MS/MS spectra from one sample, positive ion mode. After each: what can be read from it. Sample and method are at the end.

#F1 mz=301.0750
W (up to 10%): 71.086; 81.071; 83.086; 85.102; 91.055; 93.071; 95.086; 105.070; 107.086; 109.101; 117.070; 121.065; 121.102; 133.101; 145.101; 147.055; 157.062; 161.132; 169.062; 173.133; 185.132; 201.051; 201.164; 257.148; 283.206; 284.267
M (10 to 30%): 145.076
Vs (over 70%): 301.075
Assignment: Tentative composition C14H13N4O2S+. A better scan would help confirm this. Eluted at 825 s.

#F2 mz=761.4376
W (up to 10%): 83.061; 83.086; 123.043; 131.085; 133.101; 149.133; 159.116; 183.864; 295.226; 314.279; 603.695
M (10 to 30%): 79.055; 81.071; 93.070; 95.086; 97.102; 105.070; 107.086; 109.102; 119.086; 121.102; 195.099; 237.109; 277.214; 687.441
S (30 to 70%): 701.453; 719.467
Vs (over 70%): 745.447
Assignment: Small ions: 149.133 C11H17+, 133.101 C10H13+, 131.085 C10H11+, 121.102 C9H13+, 119.086 C9H11+, 109.102 C8H13+, 107.086 C8H11+, 105.070 C8H9+, 97.102 C7H13+, 95.086 C7H11+, 93.070 C7H9+, 83.086 C6H11+, 83.061 C4H7N2+. Eluted at 825 s.

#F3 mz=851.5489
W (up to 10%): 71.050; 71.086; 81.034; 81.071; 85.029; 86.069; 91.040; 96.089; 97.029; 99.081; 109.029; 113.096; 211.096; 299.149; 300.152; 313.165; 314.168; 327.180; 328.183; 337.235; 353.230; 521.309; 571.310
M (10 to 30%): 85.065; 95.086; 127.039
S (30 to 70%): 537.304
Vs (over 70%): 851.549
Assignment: Small ions: 127.039 C6H7O3+, 113.096 C7H13O+, 109.029 C6H5O2+, 99.081 C6H11O+, 97.029 C5H5O2+, 95.086 C7H11+, 85.065 C5H9O+, 81.034 C5H5O+. Eluted at 821 s.

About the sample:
Organism or sample type: Streptomyces scabies
Mass spectrometer: Q Exactive
Medium: OBA
Genotype: wild type
Extract: methanol
Dataset: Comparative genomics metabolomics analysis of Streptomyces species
